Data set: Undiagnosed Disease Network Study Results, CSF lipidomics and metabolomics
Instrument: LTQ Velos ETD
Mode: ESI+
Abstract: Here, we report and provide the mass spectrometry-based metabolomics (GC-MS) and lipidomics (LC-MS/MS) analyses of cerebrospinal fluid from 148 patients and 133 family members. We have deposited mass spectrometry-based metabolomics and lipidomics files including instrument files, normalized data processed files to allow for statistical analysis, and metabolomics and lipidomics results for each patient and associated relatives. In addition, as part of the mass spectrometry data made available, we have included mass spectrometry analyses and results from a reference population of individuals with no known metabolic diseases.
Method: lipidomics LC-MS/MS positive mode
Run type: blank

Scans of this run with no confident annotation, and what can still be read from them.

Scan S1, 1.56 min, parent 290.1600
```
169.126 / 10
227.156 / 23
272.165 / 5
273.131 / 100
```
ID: Tentative composition C13H24NO6+. A better scan would help confirm this.
Peaks:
273.131 = C13H21O6+ loss of NH3

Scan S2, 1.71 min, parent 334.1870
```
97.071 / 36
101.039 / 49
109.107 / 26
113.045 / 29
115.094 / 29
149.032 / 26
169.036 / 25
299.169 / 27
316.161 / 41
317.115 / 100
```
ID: Low-mass fragments fit 101.039 C8H5+. Formula: undetermined. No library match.

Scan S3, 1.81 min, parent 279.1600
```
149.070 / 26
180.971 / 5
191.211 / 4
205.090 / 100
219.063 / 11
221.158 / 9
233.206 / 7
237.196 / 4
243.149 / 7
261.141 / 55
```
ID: Composition C16H23O4+; not identified further. A better scan would help confirm this. Some main peaks are unassigned, so the spectrum may be mixed.

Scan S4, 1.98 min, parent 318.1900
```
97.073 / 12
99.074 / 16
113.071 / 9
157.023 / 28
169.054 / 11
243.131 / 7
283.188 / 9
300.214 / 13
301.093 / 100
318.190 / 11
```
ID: Composition C15H28NO6+; not identified further. A better scan would help confirm this. Some main peaks are unassigned, so the spectrum may be mixed.

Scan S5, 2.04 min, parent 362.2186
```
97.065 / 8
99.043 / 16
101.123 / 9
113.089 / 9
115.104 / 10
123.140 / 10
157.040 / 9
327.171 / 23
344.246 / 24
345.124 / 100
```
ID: Composition C17H32NO7+; not identified further. A better scan would help confirm this. Some main peaks are unassigned, so the spectrum may be mixed.

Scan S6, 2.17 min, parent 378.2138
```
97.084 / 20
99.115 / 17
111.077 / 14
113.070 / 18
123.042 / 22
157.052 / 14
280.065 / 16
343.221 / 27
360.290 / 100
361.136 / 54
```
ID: Tentative composition C17H32NO8+. A better scan would help confirm this. Some main peaks are unassigned, so the spectrum may be mixed.

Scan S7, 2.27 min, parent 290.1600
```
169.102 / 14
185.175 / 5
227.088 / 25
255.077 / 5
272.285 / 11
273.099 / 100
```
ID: Composition C13H24NO6+; not identified further. A better scan would help confirm this. Some main peaks are unassigned, so the spectrum may be mixed.

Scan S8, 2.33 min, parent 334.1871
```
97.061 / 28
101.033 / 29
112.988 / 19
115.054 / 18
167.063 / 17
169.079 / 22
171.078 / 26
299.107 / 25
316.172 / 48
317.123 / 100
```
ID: Composition C15H28NO7+; not identified further. A better scan would help confirm this. Some main peaks are unassigned, so the spectrum may be mixed.

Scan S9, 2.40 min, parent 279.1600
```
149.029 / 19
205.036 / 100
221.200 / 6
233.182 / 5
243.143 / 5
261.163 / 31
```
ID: Composition C16H23O4+; not identified further. A better scan would help confirm this. Some main peaks are unassigned, so the spectrum may be mixed.

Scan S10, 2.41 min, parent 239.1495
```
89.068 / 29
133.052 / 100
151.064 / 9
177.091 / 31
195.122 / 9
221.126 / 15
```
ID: Composition C10H23O6+; not identified further. A better scan would help confirm this. Some main peaks are unassigned, so the spectrum may be mixed.

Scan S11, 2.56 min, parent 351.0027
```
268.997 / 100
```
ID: Likely salt cluster ion: C8H12O8Na5+. A better scan would help confirm this.

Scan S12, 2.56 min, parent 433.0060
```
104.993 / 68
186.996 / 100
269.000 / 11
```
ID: Likely salt cluster ion: C10H15O10Na6+.

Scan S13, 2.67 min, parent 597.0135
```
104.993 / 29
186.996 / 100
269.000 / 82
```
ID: Likely salt cluster ion: C14H21O14Na8+.

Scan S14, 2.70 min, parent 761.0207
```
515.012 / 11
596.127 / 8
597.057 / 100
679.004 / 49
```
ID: Likely salt cluster ion: C18H27O18Na10+. A better scan would help confirm this.

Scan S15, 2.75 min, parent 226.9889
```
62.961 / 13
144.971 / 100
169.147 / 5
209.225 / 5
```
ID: Likely salt cluster ion: C4H7O5Na4+. A better scan would help confirm this.
